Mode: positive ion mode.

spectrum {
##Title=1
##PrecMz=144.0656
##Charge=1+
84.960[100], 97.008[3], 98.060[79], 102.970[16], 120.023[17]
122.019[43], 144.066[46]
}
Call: Tentative composition C6H10NO3+. This spectrum alone may not be enough to confirm it. Some main peaks are unassigned, so the spectrum may be mixed. RT = 59 s

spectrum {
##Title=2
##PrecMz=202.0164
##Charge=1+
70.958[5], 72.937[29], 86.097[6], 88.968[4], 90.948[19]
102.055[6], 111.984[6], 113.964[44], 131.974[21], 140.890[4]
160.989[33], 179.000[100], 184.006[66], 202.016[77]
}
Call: Reads as iron adduct ion (FeC6H12NO3+). Estimated probability 0.88. RT = 64 s

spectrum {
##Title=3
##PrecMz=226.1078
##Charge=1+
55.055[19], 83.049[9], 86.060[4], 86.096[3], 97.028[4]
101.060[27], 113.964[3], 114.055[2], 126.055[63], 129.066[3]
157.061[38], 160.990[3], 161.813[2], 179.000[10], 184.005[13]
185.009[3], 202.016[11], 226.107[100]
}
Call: Likely formula C11H15NO4 ([M+H]+, ion C11H16NO4+). This scan alone may not settle the call. Estimated probability 0.77. RT = 65 s.
Ranked candidates for C11H15NO4 [M+H]+: 5-(3-hydroxy-2-methyl-4-oxo-1-pyridinyl)pentanoic acid, Cc1c(O)c(=O)ccn1CCCCC(=O)O 13% | Cc1cc(O)cc(=O)n1CCCCC(=O)O (in silico) 5% | something else 82%
Fragment ions: 226.107 C11H16NO4+ (precursor) | 126.055 C6H8NO2+ | 101.060 C5H9O2+ | 97.028 C5H5O2+ | 86.096 C5H12N+ | 86.060 C4H8NO+ | 83.049 C5H7O+ | 55.055 C4H7+

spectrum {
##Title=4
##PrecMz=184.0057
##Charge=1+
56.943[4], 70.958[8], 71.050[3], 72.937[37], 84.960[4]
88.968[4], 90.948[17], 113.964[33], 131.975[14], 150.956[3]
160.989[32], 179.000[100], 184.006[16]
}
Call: Likely inorganic or metal-containing ion. Estimated probability 0.80. RT = 66 s

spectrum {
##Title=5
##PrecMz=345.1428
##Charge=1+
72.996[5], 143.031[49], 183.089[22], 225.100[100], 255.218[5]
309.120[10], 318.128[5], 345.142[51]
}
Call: Likely formula C16H22N2O5 ([M+Na]+, ion C16H22N2NaO5+). Estimated probability 0.79. RT = 67 s.
Ranked candidates for C16H22N2O5 [M+Na]+: O=CC(NCCc1c[nH]c2ccccc12)C(O)C(O)C(O)CO (in silico) 14% | something else 86%
Fragment ions: 345.142 C16H22N2NaO5+ (precursor) | 225.100 C12H14N2NaO+ | 183.089 C10H12N2Na+ | 143.031 C4H8NaO4+

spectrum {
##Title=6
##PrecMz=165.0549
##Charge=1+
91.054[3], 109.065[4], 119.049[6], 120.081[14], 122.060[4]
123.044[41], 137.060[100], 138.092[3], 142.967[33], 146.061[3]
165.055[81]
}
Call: Neutral losses: CO to 137.060, C2H2O to 123.044. Fragments with one fitting formula: 137.060 C8H9O2+, 123.044 C7H7O2+. No confident formula. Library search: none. RT = 69 s

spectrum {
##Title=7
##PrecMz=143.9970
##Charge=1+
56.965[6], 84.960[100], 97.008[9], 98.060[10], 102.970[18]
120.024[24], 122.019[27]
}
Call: Likely inorganic or metal-containing ion. This scan alone may not settle the call. Estimated probability 0.78. RT = 70 s

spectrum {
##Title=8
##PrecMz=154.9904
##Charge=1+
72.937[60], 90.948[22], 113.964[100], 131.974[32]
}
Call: Likely inorganic or metal-containing ion. Estimated probability 0.80. RT = 71 s

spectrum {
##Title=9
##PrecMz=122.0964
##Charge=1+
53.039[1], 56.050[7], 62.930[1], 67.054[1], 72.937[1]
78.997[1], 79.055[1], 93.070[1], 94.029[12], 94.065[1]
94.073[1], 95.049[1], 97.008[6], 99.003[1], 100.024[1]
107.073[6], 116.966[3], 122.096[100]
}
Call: Tentative composition C8H12N+. RT = 73 s

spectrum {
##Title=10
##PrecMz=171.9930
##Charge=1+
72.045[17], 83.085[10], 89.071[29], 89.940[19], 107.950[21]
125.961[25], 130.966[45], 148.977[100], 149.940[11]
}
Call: Likely inorganic or metal-containing ion. Estimated probability 0.80. RT = 78 s

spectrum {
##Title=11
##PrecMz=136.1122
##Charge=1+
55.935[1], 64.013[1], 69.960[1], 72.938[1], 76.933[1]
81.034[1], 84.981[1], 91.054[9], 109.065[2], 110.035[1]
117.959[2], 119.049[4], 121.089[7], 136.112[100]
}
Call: Composition C9H14N+; not identified further. RT = 78 s

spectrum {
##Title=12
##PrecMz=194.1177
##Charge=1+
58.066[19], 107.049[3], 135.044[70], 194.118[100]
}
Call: [M]+ of C11H16NO2; best candidate, uncertain: (4-carboxyphenyl)methyl-trimethylazanium, C[N+](C)(C)Cc1ccc(C(=O)O)cc1. Estimated probability 0.58. RT = 80 s.
Ranked candidates for C11H16NO2 [M]+: (4-carboxyphenyl)methyl-trimethylazanium, C[N+](C)(C)Cc1ccc(C(=O)O)cc1 58% | (3-carboxyphenyl)methyl-trimethylazanium, C[N+](C)(C)Cc1cccc(C(=O)O)c1 6% | something else 36%
Fragment ions: 194.118 C11H16NO2+ (precursor) | 135.044 C8H7O2+ | 107.049 C7H7O+ | 58.066 C3H8N+

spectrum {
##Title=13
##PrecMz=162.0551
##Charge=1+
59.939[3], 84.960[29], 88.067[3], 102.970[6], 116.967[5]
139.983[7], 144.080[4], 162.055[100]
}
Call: Composition C9H8NO2+; not identified further. This scan alone may not settle the call. RT = 86 s

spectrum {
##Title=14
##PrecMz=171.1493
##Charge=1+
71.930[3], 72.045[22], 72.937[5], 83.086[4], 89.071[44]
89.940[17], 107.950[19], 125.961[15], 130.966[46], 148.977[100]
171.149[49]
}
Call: Tentative composition C9H19N2O+. Some main peaks are unassigned, so the spectrum may be mixed. RT = 87 s

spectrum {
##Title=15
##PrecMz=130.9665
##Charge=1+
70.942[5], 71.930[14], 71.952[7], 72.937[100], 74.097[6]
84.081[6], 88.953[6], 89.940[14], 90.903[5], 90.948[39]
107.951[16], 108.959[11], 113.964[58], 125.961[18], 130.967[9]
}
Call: Likely inorganic or metal-containing ion. Estimated probability 0.80. RT = 88 s

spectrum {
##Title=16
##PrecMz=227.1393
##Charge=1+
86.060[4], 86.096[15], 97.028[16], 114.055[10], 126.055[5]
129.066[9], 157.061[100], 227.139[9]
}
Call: [M+H]+ of C11H18N2O3; best candidate, uncertain: pentobarbital, CCCC(C)C1(CC)C(=O)NC(=O)NC1=O. Estimated probability 0.62. RT = 93 s.
Ranked candidates for C11H18N2O3 [M+H]+: pentobarbital, CCCC(C)C1(CC)C(=O)NC(=O)NC1=O 62% | Amobarbital, CCC1(CCC(C)C)C(=O)N=C(O)NC1=O 14% | 5-ethyl-5-pentan-3-yl-1,3-diazinane-2,4,6-trione, CCC(CC)C1(CC)C(=O)NC(=O)NC1=O 8% | something else 16%
Fragment ions: 227.139 C11H19N2O3+ (precursor) | 157.061 C6H9N2O3+ | 129.066 C5H9N2O2+ | 126.055 C6H8NO2+ | 114.055 C5H8NO2+ | 97.028 C5H5O2+ | 86.096 C5H12N+

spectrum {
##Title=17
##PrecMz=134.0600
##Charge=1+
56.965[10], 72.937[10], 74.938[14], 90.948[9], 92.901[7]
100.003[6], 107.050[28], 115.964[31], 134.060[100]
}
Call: Tentative composition C8H8NO+. RT = 96 s

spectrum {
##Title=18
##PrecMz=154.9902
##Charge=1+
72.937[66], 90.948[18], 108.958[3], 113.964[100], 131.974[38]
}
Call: Likely inorganic or metal-containing ion. Estimated probability 0.80. RT = 102 s

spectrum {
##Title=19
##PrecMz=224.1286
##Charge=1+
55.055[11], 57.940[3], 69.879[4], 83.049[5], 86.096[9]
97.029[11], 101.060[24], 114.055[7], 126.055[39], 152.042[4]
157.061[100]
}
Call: Fragments with one fitting formula: 126.055 C6H8NO2+, 114.055 C5H8NO2+, 101.060 C5H9O2+, 97.029 C5H5O2+, 86.096 C5H12N+, 55.055 C4H7+. No confident formula. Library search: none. RT = 114 s

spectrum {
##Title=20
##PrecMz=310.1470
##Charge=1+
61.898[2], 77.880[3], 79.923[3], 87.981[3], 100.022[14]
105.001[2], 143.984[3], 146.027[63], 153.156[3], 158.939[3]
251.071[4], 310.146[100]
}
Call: Tentative composition C16H24NO3S+. This scan alone may not settle the call. Estimated probability 0.80. RT = 117 s.
Ranked candidates for C16H23NO3S [M+H]+: CCC(C)(C)c1ccc(OCC2NC(C(=O)O)CS2)cc1 24% | Cc1ccc(C(C)(C)C)c(OCC2NC(C(=O)O)CS2)c1 7% | something else 69%
Fragment ions: 310.146 C16H24NO3S+ (precursor) | 146.027 C5H8NO2S+ | 100.022 C4H6NS+

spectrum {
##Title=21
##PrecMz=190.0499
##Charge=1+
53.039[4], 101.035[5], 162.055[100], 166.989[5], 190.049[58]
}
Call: Likely formula C10H7NO3 ([M+H]+, ion C10H8NO3+). Estimated probability 0.87. RT = 118 s.
Ranked candidates for C10H7NO3 [M+H]+: Kynurenic acid, O=C(O)c1cc(=O)c2ccccc2[nH]1 41% | (8-hydroxyquinolin-2-yl) formate, O=COc1ccc2cccc(O)c2n1 6% | something else 53%
Fragment ions: 190.049 C10H8NO3+ (precursor) | 162.055 C9H8NO2+ | 53.039 C4H5+

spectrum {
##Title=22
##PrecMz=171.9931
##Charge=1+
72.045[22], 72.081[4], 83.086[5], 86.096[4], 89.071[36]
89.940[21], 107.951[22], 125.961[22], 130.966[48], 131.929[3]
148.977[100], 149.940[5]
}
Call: Likely inorganic or metal-containing ion. Estimated probability 0.80. RT = 119 s

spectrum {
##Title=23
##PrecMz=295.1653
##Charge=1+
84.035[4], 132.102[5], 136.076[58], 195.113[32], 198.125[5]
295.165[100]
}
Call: Tentative composition C15H23N2O4+. Estimated probability 0.59. RT = 119 s.
Fragment ions: 295.165 C15H23N2O4+ (precursor) | 195.113 C10H15N2O2+ | 136.076 C8H10NO+ | 132.102 C6H14NO2+

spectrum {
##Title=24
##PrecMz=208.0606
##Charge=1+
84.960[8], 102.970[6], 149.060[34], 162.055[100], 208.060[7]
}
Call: Likely formula C10H9NO4 ([M+H]+, ion C10H10NO4+). This scan alone may not settle the call. Estimated probability 0.84. RT = 119 s.
Fragment ions: 208.060 C10H10NO4+ (precursor) | 162.055 C9H8NO2+ | 149.060 C9H9O2+

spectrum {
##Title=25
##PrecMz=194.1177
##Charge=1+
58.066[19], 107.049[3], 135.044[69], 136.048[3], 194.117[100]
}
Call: [M]+ of C11H16NO2; best candidate, uncertain: (4-carboxyphenyl)methyl-trimethylazanium, C[N+](C)(C)Cc1ccc(C(=O)O)cc1. Estimated probability 0.58. RT = 121 s.
Ranked candidates for C11H16NO2 [M]+: (4-carboxyphenyl)methyl-trimethylazanium, C[N+](C)(C)Cc1ccc(C(=O)O)cc1 58% | (3-carboxyphenyl)methyl-trimethylazanium, C[N+](C)(C)Cc1cccc(C(=O)O)c1 6% | something else 36%
Fragment ions: 194.117 C11H16NO2+ (precursor) | 135.044 C8H7O2+ | 107.049 C7H7O+ | 58.066 C3H8N+

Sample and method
Species: Rattus
Acquired on: Q Exactive
Preparation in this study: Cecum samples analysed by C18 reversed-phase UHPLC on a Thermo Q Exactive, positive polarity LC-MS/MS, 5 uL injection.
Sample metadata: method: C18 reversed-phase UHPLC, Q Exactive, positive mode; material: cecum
Data set: SEED - Rat Cecum
